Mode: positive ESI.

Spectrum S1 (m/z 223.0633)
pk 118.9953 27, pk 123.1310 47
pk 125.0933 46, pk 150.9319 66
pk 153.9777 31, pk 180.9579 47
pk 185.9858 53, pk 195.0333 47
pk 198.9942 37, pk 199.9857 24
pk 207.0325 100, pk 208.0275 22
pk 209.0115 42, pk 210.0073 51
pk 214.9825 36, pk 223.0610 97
Reads as siloxane background ion. This scan alone may not settle the call. RT = 6.7 min

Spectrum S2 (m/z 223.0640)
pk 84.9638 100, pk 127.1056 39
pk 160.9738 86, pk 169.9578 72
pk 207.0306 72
Reads as siloxane background ion. This scan alone may not settle the call. RT = 6.7 min

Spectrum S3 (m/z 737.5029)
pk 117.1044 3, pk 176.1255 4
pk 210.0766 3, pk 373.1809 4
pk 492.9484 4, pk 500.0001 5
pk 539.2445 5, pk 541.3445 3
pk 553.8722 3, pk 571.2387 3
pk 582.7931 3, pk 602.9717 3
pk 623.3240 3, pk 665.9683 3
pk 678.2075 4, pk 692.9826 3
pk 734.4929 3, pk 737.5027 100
Ion formula C36H74NaO13+; adduct and structure open. Another ion of the same compound would help confirm this. RT = 6.7 min

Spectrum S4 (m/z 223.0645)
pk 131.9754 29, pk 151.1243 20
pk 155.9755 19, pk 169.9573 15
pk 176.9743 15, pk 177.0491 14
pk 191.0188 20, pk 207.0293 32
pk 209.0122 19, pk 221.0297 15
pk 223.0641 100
Reads as siloxane background ion. This scan alone may not settle the call. RT = 6.8 min

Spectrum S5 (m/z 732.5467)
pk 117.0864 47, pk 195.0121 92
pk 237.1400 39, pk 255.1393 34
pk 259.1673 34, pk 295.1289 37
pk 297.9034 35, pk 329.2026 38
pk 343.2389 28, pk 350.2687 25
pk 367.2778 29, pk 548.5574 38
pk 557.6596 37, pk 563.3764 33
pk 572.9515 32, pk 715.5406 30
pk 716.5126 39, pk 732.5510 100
Ion formula probably C36H78NO13+. Another ion of the same compound would help confirm this. RT = 6.8 min

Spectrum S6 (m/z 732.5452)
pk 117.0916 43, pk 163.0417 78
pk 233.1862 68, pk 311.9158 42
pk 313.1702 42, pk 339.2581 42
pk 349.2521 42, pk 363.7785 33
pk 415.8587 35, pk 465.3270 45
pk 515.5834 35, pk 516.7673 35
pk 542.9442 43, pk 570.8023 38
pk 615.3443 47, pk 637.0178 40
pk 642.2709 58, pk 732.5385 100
Ion formula C36H78NO13+; adduct and structure open. Another ion of the same compound would help confirm this. Much of the strong signal is not assigned to this ion. RT = 6.8 min

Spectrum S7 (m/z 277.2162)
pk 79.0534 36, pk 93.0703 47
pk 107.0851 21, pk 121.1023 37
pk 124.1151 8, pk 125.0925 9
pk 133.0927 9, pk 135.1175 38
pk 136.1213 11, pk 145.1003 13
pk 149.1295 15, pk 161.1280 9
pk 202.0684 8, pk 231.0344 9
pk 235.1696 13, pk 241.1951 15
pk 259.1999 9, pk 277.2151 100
Ion formula C18H29O2+; adduct and structure open. RT = 6.8 min

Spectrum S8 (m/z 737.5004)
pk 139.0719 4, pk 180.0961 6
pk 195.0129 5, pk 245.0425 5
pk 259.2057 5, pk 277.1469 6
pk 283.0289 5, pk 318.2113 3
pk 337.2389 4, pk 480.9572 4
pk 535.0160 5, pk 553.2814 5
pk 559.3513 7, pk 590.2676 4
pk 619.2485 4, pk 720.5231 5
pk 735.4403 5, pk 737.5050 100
Ion formula probably C36H74NaO13+. Another ion of the same compound would help confirm this. RT = 6.9 min

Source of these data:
Organism: Citrus sinensis
Acquired on: maXis 4G
Study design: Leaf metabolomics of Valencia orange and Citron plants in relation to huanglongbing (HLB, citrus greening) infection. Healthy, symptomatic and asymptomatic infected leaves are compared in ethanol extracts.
Sample: material: leaf; extract: ethanol; strain: Valencia orange
Title: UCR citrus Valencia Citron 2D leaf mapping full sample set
